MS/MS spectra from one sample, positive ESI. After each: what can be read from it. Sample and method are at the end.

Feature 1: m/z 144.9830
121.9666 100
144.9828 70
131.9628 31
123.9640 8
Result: Best ion formula, uncertain: C5H2N2NaS+. A better scan would help confirm this. Much of the strong signal is not assigned to this ion. tR 488 s.

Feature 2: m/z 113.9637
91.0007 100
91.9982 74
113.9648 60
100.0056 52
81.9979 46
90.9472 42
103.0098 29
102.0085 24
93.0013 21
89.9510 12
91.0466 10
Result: Likely inorganic or metal-containing ion. A better scan would help confirm this. tR 500 s.

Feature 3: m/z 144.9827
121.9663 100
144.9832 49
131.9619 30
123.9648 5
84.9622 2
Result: Best ion formula, uncertain: C2H7ClO3P+. A better scan would help confirm this. Much of the strong signal is not assigned to this ion. tR 517 s.

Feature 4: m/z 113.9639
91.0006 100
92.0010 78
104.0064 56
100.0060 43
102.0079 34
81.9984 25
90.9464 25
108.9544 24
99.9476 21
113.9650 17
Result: Likely inorganic or metal-containing ion. A better scan would help confirm this. tR 533 s.

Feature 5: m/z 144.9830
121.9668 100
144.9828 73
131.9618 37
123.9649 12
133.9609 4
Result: Best ion formula, uncertain: C5H2N2NaS+. A better scan would help confirm this. Much of the strong signal is not assigned to this ion. tR 596 s.

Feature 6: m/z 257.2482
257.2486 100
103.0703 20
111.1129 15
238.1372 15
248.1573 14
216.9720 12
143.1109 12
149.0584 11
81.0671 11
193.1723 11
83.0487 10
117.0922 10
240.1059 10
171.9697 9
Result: Ion formula C16H33O2+; adduct and structure open. A better scan would help confirm this. Much of the strong signal is not assigned to this ion. tR 609 s.

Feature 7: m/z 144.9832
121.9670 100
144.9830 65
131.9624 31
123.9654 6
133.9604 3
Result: Best ion formula, uncertain: C5H2N2NaS+. A better scan would help confirm this. Much of the strong signal is not assigned to this ion. tR 637 s.

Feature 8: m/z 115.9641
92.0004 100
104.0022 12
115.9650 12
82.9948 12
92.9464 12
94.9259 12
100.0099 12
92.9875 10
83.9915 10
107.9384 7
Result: Likely inorganic or metal-containing ion. A better scan would help confirm this. tR 647 s.

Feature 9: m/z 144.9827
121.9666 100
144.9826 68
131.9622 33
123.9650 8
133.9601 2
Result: Best ion formula, uncertain: C5H2N2NaS+. A better scan would help confirm this. Much of the strong signal is not assigned to this ion. tR 677 s.

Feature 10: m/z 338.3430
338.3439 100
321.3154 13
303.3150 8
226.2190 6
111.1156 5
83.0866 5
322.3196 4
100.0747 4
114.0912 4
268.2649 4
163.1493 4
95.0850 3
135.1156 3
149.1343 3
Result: Likely the lipid FA 22:1 amide (C22H43NO, [M+H]+). tR 685 s.

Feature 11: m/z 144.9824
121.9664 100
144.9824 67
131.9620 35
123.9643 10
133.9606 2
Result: Likely inorganic or metal-containing ion. tR 712 s.

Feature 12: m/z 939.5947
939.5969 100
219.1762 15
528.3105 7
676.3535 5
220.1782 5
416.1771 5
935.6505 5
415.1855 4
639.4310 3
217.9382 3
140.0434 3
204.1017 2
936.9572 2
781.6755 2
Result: Best ion formula, uncertain: C56H84NaO10+. Another ion of the same compound would help confirm this. tR 739 s.
Assigned peaks: m/z 415.1855 C25H28NaO4+; m/z 939.5969 C56H84NaO10+ precursor

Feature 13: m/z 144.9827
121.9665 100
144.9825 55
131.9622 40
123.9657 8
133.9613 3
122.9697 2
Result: Best ion formula, uncertain: C5H2N2NaS+. A better scan would help confirm this. Much of the strong signal is not assigned to this ion. tR 756 s.

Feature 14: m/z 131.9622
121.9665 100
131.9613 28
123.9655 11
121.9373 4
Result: Likely inorganic or metal-containing ion. A better scan would help confirm this. tR 782 s.

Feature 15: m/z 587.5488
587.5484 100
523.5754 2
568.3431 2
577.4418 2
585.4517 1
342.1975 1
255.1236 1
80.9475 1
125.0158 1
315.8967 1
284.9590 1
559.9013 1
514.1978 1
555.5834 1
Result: Best ion formula, uncertain: C36H72N2NaO2+. Another ion of the same compound would help confirm this. tR 786 s.

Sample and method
Mass spectrometer: maXis 4G
Run type: blank
Title: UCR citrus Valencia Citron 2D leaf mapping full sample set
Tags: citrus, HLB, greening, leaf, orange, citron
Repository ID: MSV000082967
